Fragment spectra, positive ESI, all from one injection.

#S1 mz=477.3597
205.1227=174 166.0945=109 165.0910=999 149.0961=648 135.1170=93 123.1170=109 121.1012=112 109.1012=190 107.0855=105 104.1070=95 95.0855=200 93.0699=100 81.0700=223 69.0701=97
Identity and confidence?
Ion C29H49O5+, likely [M+H]+ of C29H48O5; structure open. Likely class: Prenol lipids. (p = 0.90). RT 5.0 min.
Structure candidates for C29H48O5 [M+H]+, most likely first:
- CC1=C(C)C(=O)C(CCC(C)(O)CCCC(C)CCCC(C)CCCC(C)C(=O)O)=C(C)C1=O, p=0.12
- Cc1c(C)c2c(c(C)c1O)CCC(C)(CCCC(C)CCCC(C)(O)CCCC(C)C(=O)O)O2 (in silico), p=0.09
- Cc1c(C)c2c(c(C)c1O)C=CC(C)(CCCC(CO)CCCC(CO)CCCC(C)CO)O2, p=0.04
- other, p=0.75
Assigned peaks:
- 69.0701 C5H9+
- 81.0700 C6H9+
- 93.0699 C7H9+
- 95.0855 C7H11+
- 107.0855 C8H11+
- 109.1012 C8H13+
- 121.1012 C9H13+
- 123.1170 C9H15+
- 135.1170 C10H15+
- 149.0961 C10H13O+
- 165.0910 C10H13O2+
- 205.1227 C13H17O2+

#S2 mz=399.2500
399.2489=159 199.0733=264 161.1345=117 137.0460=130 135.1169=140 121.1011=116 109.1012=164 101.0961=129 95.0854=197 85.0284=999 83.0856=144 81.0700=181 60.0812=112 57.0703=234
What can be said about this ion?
[M+H]+ of C18H39O7P, probably Tri(butoxyethyl)phosphate, CCCCOCCOP(=O)(OCCOCCCC)OCCOCCCC. (p = 0.85). RT 5.3 min.
Structure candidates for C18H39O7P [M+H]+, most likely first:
- Tri(butoxyethyl)phosphate, CCCCOCCOP(=O)(OCCOCCCC)OCCOCCCC, p=0.85
- other, p=0.15
Assigned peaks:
- 57.0703 C4H9+ from *CCCC
- 81.0700 C6H9+
- 83.0856 C6H11+
- 85.0284 C4H5O2+
- 95.0854 C7H11+
- 101.0961 C6H13O+ from *CCOCCCC
- 109.1012 C8H13+
- 121.1011 C9H13+
- 135.1169 C10H15+
- 199.0733 C6H16O5P+
- 399.2489 precursor

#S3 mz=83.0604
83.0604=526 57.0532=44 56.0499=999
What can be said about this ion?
Ion C4H7N2+, likely [M+H]+ of C4H6N2; structure open. (p = 0.83). RT 5.4 min.
Structure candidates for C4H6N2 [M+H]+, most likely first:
- Fomepizole, Cc1cn[nH]c1, p=0.29
- 4-methylimidazole, Cc1cnc[nH]1, p=0.08
- 1-Methylimidazole, Cn1ccnc1, p=0.08
- 2-Methylimidazole, Cc1ncc[nH]1, p=0.04
- other, p=0.51
Assigned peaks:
- 56.0499 C3H6N+ (loss of HCN)
- 83.0604 precursor

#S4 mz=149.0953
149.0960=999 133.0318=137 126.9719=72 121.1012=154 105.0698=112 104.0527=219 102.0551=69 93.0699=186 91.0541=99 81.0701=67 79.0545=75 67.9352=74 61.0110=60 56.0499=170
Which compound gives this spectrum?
The ion is C10H13O+. RT 5.1 min.

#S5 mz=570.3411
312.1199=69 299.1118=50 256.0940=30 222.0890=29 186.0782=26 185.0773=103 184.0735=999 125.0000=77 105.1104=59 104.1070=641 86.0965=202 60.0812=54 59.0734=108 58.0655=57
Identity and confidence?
A weak lead: LPC 18:1;O3, C26H52NO10P, [M+H]+. A better scan would help confirm this. (p = 0.75). RT 5.1 min.
Assigned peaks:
- 58.0655 C3H8N+
- 60.0812 C3H10N+
- 86.0965 C5H12N+
- 104.1070 C5H14NO+
- 125.0000 C2H6O4P+
- 184.0735 C5H15NO4P+
- 299.1118 C14H19O7+
- 312.1199 C11H23NO7P+

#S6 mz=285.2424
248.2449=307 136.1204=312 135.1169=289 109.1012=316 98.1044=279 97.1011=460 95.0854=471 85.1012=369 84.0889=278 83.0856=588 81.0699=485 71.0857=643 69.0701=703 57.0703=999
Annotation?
Tentative composition C17H33O3+. A better scan would help confirm this. (p = 0.90). RT 5.4 min.
Assigned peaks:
- 57.0703 C4H9+
- 69.0701 C5H9+
- 71.0857 C5H11+
- 81.0699 C6H9+
- 83.0856 C6H11+
- 85.1012 C6H13+
- 95.0854 C7H11+
- 97.1011 C7H13+
- 109.1012 C8H13+
- 135.1169 C10H15+

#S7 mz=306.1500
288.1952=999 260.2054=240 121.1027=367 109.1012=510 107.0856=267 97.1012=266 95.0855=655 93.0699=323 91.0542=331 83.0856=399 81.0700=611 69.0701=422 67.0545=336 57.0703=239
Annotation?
By mass alone: 109.1012 C8H13+, 107.0856 C8H11+, 97.1012 C7H13+, 95.0855 C7H11+, 93.0699 C7H9+, 91.0542 C7H7+, 83.0856 C6H11+, 81.0700 C6H9+, 69.0701 C5H9+, 67.0545 C5H7+, 57.0703 C4H9+. Possible markers: 91.0542 (benzyl or tropylium). RT 5.2 min.

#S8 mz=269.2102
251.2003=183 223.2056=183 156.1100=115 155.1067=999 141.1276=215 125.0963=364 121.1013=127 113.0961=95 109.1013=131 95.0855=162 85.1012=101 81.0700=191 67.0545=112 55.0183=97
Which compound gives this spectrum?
A weak lead: FA 16:2;O, C16H28O3, [M+H]+. (p = 0.55). RT 5.2 min.
Assigned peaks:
- 55.0183 C3H3O+
- 67.0545 C5H7+
- 81.0700 C6H9+
- 85.1012 C6H13+
- 95.0855 C7H11+
- 109.1013 C8H13+
- 113.0961 C7H13O+
- 121.1013 C9H13+
- 125.0963 C8H13O+
- 141.1276 C9H17O+
- 155.1067 C9H15O2+
- 223.2056 C15H27O+ (loss of CH2O2)
- 251.2003 C16H27O2+ (loss of H2O)

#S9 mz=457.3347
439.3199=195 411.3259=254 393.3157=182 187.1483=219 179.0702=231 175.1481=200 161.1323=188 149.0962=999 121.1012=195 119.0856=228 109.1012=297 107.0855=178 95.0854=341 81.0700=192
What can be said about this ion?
Ion C29H45O4+, likely [M+H]+ of C29H44O4; structure open. (p = 0.86). RT 5.2 min.
Structure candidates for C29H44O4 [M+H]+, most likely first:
- 30-Norhederagenin, C=C1CCC2(C(=O)O)CCC3(C)C(=CCC4C5(C)CCC(O)C(C)(CO)C5CCC43C)C2C1, p=0.11
- CC(C)=CCCC1=C2C(CC3(C)C2CC(O)C2C4(C)CCC(O)C(C)C4CCC23C)OC1=O, p=0.04
- other, p=0.85
Assigned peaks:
- 81.0700 C6H9+
- 95.0854 C7H11+
- 107.0855 C8H11+
- 109.1012 C8H13+
- 119.0856 C9H11+
- 121.1012 C9H13+
- 149.0962 C10H13O+
- 161.1323 C12H17+
- 175.1481 C13H19+
- 179.0702 C10H11O3+
- 187.1483 C14H19+
- 393.3157 C28H41O+ (loss of CH2O2 + H2O)
- 411.3259 C28H43O2+ (loss of CH2O2)
- 439.3199 C29H43O3+ (loss of H2O)

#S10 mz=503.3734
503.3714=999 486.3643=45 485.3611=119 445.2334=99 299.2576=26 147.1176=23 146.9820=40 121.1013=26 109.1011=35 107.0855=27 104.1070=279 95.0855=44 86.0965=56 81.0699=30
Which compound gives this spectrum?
Precursor loses H2O to 485.3611. By mass alone: 147.1176 C11H15+, 121.1013 C9H13+, 109.1011 C8H13+, 107.0855 C8H11+, 104.1070 C5H14NO+, 95.0855 C7H11+, 86.0965 C5H12N+, 81.0699 C6H9+. Possible markers: 104.1070 (choline), 86.0965 (leucine or isoleucine immonium). RT 5.1 min.

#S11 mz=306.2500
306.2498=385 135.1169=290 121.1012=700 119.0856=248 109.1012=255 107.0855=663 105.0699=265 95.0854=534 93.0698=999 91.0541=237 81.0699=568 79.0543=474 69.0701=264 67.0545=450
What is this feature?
By mass alone: 109.1012 C8H13+, 105.0699 C8H9+, 95.0854 C7H11+, 93.0698 C7H9+, 91.0541 C7H7+, 81.0699 C6H9+, 79.0543 C6H7+, 69.0701 C5H9+, 67.0545 C5H7+. Possible markers: 91.0541 (benzyl or tropylium). RT 5.4 min.

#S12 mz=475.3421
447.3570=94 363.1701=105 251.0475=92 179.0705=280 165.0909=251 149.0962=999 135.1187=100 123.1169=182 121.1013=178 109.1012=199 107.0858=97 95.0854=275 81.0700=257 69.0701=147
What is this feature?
Ion C29H47O5+, likely [M+H]+ of C29H46O5; structure open. (p = 0.76). RT 5.2 min.
Assigned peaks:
- 69.0701 C5H9+
- 81.0700 C6H9+
- 95.0854 C7H11+
- 107.0858 C8H11+
- 109.1012 C8H13+
- 121.1013 C9H13+
- 123.1169 C9H15+
- 149.0962 C10H13O+
- 165.0909 C10H13O2+
- 179.0705 C10H11O3+

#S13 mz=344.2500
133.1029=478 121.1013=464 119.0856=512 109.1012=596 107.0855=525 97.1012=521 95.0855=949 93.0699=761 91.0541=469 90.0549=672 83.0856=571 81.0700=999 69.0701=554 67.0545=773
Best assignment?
By mass alone: 121.1013 C9H13+, 119.0856 C9H11+, 109.1012 C8H13+, 107.0855 C8H11+, 97.1012 C7H13+, 95.0855 C7H11+, 93.0699 C7H9+, 91.0541 C7H7+, 90.0549 C3H8NO2+, 83.0856 C6H11+, 81.0700 C6H9+, 69.0701 C5H9+, 67.0545 C5H7+. Possible markers: 91.0541 (benzyl or tropylium). RT 5.4 min.

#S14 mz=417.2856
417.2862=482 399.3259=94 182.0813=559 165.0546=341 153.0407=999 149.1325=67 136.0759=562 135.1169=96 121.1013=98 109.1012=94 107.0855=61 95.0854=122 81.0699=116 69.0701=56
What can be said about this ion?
By mass alone: 149.1325 C11H17+, 135.1169 C10H15+, 121.1013 C9H13+, 109.1012 C8H13+, 107.0855 C8H11+, 95.0854 C7H11+, 81.0699 C6H9+, 69.0701 C5H9+. Formula candidates: C23H37N4O3+, score 0.12. RT 5.4 min.

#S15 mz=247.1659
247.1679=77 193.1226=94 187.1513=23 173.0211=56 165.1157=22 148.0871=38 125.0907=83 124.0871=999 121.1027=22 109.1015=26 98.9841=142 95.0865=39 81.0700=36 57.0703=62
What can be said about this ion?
Tentative composition C14H24NaO2+. Another ion of the same compound would help confirm this. RT 5.3 min.

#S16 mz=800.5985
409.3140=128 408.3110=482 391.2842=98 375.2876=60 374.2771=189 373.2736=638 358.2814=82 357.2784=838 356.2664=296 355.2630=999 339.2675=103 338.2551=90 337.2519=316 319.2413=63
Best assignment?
Tentative composition C48H82NO8+. Another ion of the same compound would help confirm this. (p = 0.60). RT 5.1 min.
Assigned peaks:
- 319.2413 C24H31+
- 337.2519 C24H33O+
- 339.2675 C24H35O+
- 355.2630 C24H35O2+
- 357.2784 C24H37O2+
- 373.2736 C24H37O3+
- 375.2876 C24H39O3+
- 391.2842 C24H39O4+
- 408.3110 C24H42NO4+

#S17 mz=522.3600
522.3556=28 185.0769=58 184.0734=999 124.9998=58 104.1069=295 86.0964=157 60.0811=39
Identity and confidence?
By mass alone: 104.1069 C5H14NO+, 86.0964 C5H12N+. Possible markers: 104.1069 (choline). RT 5.2 min.

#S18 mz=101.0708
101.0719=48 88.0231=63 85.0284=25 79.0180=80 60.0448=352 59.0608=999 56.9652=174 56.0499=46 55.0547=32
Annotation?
Tentative composition C4H9N2O+. (p = 0.88). RT 5.2 min.
Assigned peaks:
- 56.0499 C3H6N+ (loss of CH3NO)
- 59.0608 C2H7N2+ (loss of C2H2O)
- 60.0448 C2H6NO+ (loss of C2H3N)
- 101.0719 precursor

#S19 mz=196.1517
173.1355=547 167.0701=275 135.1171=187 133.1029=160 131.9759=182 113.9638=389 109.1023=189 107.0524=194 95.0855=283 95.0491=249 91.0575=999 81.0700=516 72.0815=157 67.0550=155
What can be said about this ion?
No confident match or formula. RT 5.1 min.

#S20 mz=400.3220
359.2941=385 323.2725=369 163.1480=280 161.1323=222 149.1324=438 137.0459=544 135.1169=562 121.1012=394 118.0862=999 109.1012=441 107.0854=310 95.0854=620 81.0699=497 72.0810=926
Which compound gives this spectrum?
Tentative composition C26H42NO2+. (p = 0.58). RT 5.4 min.
Assigned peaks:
- 72.0810 C4H10N+
- 81.0699 C6H9+
- 95.0854 C7H11+
- 107.0854 C8H11+
- 109.1012 C8H13+
- 118.0862 C5H12NO2+
- 121.1012 C9H13+
- 135.1169 C10H15+
- 149.1324 C11H17+
- 161.1323 C12H17+
- 163.1480 C12H19+
- 323.2725 C24H35+ (loss of C2H7NO2)
- 359.2941 C24H39O2+ (loss of C2H3N)

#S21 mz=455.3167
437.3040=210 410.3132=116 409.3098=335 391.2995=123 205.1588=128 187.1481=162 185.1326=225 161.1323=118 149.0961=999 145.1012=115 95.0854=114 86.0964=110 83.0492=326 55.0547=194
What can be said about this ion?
Precursor loses CH2O2 to 409.3098, CH2O2 + H2O to 391.2995. By mass alone: 161.1323 C12H17+, 145.1012 C11H13+, 95.0854 C7H11+, 86.0964 C5H12N+, 55.0547 C4H7+. RT 5.3 min.

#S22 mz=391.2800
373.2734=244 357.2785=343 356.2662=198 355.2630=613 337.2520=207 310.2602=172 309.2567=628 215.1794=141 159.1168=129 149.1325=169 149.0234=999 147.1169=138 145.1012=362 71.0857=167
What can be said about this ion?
By mass alone: 159.1168 C12H15+, 149.1325 C11H17+, 147.1169 C11H15+, 145.1012 C11H13+, 71.0857 C5H11+. RT 5.0 min.

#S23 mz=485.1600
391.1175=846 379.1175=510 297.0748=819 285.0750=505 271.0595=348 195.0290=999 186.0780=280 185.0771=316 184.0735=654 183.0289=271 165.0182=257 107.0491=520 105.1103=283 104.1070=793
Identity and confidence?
By mass alone: 104.1070 C5H14NO+. Possible markers: 104.1070 (choline). RT 5.1 min.

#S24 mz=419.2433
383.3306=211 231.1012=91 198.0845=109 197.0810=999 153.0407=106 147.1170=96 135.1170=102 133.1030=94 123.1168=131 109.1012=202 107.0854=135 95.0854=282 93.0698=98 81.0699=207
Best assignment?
Ion C24H35O6+, likely [M+H]+ of C24H34O6; structure open. Likely class: Prenol lipids. (p = 0.73). RT 5.4 min.
Assigned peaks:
- 81.0699 C6H9+
- 93.0698 C7H9+
- 95.0854 C7H11+
- 107.0854 C8H11+
- 109.1012 C8H13+
- 123.1168 C9H15+
- 135.1170 C10H15+
- 147.1170 C11H15+
- 197.0810 C10H13O4+
- 231.1012 C14H15O3+

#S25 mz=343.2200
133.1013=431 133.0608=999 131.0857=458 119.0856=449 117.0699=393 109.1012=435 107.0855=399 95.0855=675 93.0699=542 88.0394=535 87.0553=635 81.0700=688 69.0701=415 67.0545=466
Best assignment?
By mass alone: 133.1013 C10H13+, 131.0857 C10H11+, 119.0856 C9H11+, 117.0699 C9H9+, 109.1012 C8H13+, 107.0855 C8H11+, 95.0855 C7H11+, 93.0699 C7H9+, 88.0394 C3H6NO2+, 87.0553 C3H7N2O+, 81.0700 C6H9+, 69.0701 C5H9+, 67.0545 C5H7+. Formula candidates: C17H31N2O5+, score 0.10. RT 5.1 min.

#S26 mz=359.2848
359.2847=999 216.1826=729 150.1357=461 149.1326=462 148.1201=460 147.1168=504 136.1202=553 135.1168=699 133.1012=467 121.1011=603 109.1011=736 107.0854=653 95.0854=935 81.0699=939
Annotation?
By mass alone: 149.1326 C11H17+, 147.1168 C11H15+, 135.1168 C10H15+, 133.1012 C10H13+, 121.1011 C9H13+, 109.1011 C8H13+, 107.0854 C8H11+, 95.0854 C7H11+, 81.0699 C6H9+. RT 5.0 min.

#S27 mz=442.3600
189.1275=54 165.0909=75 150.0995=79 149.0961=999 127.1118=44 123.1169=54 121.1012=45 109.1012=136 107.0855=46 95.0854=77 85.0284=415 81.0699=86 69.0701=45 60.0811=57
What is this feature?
By mass alone: 123.1169 C9H15+, 109.1012 C8H13+, 95.0854 C7H11+, 85.0284 C4H5O2+, 81.0699 C6H9+, 60.0811 C3H10N+. Possible markers: 85.0284 (the acylcarnitine marker). RT 5.1 min.

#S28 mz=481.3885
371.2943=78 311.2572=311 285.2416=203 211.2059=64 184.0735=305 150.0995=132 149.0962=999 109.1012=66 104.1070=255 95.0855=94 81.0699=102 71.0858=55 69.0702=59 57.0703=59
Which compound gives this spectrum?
By mass alone: 109.1012 C8H13+, 104.1070 C5H14NO+, 95.0855 C7H11+, 81.0699 C6H9+, 71.0858 C5H11+, 69.0702 C5H9+, 57.0703 C4H9+. Possible markers: 104.1070 (choline). RT 5.2 min.

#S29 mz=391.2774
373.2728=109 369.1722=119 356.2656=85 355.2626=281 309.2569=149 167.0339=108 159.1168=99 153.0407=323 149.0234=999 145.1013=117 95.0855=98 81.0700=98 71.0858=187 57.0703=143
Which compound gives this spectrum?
By mass alone: 159.1168 C12H15+, 145.1013 C11H13+, 95.0855 C7H11+, 81.0700 C6H9+, 71.0858 C5H11+, 57.0703 C4H9+. RT 5.4 min.

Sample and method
Species: Mus musculus
MS platform: Q Exactive
Preparation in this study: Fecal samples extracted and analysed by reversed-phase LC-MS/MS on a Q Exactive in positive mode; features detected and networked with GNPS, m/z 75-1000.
Time: age 16 weeks
Medium: high-fat diet
Method: RPLC positive mode Q Exactive
Health: healthy
Material: feces
Treatment: air (control)
Genotype: Ldlr knockout
Project: OSA mice LDLR-KO feces (6 weeks; positive mode)
